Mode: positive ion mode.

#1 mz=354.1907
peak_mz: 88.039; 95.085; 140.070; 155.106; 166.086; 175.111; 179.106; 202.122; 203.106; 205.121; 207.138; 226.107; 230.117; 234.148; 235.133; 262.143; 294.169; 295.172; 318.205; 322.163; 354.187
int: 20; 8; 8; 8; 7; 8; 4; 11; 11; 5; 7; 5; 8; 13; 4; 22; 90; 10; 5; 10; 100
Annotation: Neutral losses: CH4O to 322.163, C2H4O2 to 294.169. Candidate ion formulas, none certain: C18H28NO6+ (85% of fragment height). If C18H28NO6+: fragment formulas: 294.169 C16H24NO4+, 262.143 C15H20NO3+, 234.148 C14H20NO2+. Elutes at 292 s.

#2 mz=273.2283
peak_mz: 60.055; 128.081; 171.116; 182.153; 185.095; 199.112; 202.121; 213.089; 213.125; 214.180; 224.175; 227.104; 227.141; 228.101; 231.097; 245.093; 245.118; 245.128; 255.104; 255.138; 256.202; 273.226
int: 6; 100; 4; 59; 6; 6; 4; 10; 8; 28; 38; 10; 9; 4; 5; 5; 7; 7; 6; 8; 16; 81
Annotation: Neutral losses: NH3 to 256.202. C13H29N4O2+; most likely C13H28N4O2 as [M+H]+. No structure assigned. This scan alone may not settle the call. Estimated probability 0.73. Elutes at 279 s.

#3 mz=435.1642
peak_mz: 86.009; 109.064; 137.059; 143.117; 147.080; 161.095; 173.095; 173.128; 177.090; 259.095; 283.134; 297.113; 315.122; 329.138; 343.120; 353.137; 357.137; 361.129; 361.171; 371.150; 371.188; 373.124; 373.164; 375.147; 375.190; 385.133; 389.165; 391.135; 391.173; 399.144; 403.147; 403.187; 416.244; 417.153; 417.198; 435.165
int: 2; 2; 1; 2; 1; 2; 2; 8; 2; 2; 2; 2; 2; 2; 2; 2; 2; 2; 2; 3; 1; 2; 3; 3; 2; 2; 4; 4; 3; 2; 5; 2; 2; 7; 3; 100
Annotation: Neutral losses: H2O to 417.153, CO2 to 391.173. Ion formula C22H27O9+; adduct and structure open. This scan alone may not settle the call. Elutes at 287 s.

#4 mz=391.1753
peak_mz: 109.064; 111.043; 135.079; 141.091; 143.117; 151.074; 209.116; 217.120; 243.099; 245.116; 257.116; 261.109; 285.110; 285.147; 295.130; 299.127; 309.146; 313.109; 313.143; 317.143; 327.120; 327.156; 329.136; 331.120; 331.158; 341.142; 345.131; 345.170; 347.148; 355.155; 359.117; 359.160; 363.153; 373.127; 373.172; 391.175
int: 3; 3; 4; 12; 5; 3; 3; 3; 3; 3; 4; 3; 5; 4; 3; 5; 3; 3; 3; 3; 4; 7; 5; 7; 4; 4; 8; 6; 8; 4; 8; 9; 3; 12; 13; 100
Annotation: Neutral losses: CH2O2 to 345.170, C6H10O4 to 245.116. Main product ions: 347.148 C19H23O6+, 345.131 C19H21O6+, 329.136 C19H21O5+, 141.091 C8H13O2+. Best ion formula, uncertain: C21H27O7+. Elutes at 289 s.

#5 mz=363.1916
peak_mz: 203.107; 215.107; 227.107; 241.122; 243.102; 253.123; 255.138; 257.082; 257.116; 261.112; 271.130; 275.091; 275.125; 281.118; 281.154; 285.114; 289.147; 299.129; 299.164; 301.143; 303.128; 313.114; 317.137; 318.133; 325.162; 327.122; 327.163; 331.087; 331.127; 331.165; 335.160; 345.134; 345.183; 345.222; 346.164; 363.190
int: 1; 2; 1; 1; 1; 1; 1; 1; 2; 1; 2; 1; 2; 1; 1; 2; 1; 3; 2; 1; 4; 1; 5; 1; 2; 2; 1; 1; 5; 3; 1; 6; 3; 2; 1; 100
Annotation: Neutral losses: NH3 to 346.164, C2H4 to 335.160, CH4O to 331.165, C2H7N to 318.133. Elutes at 277 s.

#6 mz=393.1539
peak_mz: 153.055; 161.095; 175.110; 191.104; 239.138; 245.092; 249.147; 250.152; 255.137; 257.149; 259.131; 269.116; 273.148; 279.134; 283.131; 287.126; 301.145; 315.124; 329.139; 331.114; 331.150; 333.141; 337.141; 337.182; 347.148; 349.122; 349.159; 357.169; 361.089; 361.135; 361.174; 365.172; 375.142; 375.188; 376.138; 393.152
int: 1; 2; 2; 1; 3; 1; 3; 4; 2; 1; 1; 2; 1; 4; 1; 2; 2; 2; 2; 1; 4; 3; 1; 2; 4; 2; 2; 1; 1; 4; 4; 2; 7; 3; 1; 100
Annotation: Neutral losses: H2O to 375.142, CH2O2 to 347.148. Main product ions: 375.142 C20H23O7+, 347.148 C19H23O6+. Best ion formula, uncertain: C20H25O8+. Elutes at 282 s.

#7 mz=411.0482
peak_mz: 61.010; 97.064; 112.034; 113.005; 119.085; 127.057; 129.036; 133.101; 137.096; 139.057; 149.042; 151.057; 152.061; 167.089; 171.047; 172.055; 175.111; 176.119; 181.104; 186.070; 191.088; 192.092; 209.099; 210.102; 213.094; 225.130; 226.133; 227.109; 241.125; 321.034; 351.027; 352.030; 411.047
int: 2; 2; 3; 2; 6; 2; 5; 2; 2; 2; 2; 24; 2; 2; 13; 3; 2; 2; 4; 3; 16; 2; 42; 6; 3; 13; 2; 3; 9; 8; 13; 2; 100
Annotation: Neutral losses: C2H4O2 to 351.027. Candidate ion formulas, none certain: C16H20BrN4O2S+ (85% of fragment height). Top candidate: [M+H]+ of C16H19BrN4O2S. If C16H20BrN4O2S+: peaks explained: 209.099 C12H17OS+, 191.088 C12H15S+, 151.057 C9H11S+. Elutes at 278 s.

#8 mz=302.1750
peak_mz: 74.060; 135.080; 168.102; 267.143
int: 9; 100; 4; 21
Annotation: Low-mass fragments fit 135.080 C9H11O+, 74.060 C3H8NO+. Candidate ion formulas, none certain: C18H24NO3+ (35% of fragment height). Elutes at 300 s.

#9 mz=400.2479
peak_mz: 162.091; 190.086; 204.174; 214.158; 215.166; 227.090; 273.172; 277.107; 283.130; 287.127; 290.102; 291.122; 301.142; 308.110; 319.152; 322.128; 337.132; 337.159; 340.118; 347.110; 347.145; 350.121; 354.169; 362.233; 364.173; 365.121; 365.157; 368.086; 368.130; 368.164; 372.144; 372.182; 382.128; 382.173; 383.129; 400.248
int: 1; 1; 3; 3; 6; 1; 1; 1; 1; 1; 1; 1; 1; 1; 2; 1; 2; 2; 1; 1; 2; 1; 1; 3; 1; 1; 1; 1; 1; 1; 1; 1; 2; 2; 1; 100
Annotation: Candidate ion formulas, none certain: C24H34NO4+ (34% of fragment height). Elutes at 292 s.

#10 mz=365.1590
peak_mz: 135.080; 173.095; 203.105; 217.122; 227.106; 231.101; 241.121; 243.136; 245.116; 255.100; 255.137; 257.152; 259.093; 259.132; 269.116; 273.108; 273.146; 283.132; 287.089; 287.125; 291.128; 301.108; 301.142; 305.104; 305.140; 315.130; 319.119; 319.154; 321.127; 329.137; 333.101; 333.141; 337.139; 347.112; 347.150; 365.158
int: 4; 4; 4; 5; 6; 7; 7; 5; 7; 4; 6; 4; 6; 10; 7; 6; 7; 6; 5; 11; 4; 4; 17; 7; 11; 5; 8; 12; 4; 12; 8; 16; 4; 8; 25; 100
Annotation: Neutral losses: 2 H2O to 329.137, CH2O2 to 319.154, CH2O2 + H2O to 301.142, C6H10O5 to 203.105. Fragments: 329.137 C19H21O5+, 319.154 C18H23O5+, 301.142 C18H21O4+. C19H25O7+; most likely C19H24O7 as [M+H]+. No structure assigned. Estimated probability 0.95. Elutes at 284 s.

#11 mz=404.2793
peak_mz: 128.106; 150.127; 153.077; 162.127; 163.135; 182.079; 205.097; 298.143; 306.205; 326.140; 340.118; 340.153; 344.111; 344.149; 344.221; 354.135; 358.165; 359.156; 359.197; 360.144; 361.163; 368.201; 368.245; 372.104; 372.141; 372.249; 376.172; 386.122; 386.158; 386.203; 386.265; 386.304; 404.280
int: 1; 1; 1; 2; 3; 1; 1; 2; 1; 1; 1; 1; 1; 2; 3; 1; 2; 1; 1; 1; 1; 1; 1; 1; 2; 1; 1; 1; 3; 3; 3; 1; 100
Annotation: Assigned ions: 344.221 C21H30NO3+, 306.205 C18H28NO3+, 162.127 C11H16N+, 150.127 C10H16N+, 128.106 C7H14NO+. Best ion formula, uncertain: C24H38NO4+. Elutes at 298 s.

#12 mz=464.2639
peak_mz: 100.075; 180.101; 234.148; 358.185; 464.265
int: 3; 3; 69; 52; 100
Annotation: Main product ions: 358.185 C17H28NO7+, 234.148 C14H20NO2+. Best ion formula, uncertain: C25H38NO7+. Estimated probability 0.54. Elutes at 280 s.

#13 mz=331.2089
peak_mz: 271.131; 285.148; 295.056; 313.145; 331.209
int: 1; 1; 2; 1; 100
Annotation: Ion formula C15H32NaO6+; adduct and structure open. This ion alone may not settle the call. Elutes at 297 s.

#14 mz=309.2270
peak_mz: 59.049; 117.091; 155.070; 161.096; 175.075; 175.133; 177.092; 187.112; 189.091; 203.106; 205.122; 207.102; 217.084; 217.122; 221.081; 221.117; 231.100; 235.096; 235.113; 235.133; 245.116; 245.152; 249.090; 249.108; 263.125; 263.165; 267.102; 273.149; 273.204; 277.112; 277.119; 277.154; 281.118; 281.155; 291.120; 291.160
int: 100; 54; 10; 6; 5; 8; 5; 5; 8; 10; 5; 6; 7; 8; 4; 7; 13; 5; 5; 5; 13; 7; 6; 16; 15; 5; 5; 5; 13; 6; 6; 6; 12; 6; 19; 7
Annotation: Assigned ions: 155.070 C8H11O3+, 117.091 C6H13O2+, 59.049 C3H7O+. [M+H]+ of C15H32O6; probably PPG (5), CC(O)COC(C)COC(C)COC(C)COC(C)CO or a near isomer. Estimated probability 0.75. Elutes at 301 s.
Candidates for C15H32O6 [M+H]+, with the chance of each: PPG (5), CC(O)COC(C)COC(C)COC(C)COC(C)CO: 42%; none of these: 58%

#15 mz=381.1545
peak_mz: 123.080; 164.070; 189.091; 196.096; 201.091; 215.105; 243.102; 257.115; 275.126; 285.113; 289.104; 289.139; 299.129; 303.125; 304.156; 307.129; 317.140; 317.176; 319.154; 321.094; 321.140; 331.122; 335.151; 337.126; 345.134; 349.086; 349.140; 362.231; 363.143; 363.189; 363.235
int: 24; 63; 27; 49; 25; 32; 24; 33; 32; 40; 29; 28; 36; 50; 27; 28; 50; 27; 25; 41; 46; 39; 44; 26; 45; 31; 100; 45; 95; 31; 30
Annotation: Neutral losses: H2O to 363.143, C6H12O6 to 201.091. Low-mass fragments fit 123.080 C8H11O+. Elutes at 286 s.

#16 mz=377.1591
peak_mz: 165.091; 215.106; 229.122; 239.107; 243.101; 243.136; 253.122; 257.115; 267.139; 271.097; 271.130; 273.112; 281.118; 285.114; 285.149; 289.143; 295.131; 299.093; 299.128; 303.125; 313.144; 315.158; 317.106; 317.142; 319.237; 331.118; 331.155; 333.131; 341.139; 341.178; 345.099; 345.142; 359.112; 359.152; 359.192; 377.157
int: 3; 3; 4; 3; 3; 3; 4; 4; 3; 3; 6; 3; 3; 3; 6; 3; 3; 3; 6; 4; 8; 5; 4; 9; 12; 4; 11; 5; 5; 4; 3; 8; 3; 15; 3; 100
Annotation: Neutral losses: C6H10O5 to 215.106. Ion formula C20H25O7+; adduct and structure open. This scan alone may not settle the call. Elutes at 294 s.

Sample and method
Source given for the study: environmental samples
Mass spectrometer: LTQ Orbitrap Elite
Material: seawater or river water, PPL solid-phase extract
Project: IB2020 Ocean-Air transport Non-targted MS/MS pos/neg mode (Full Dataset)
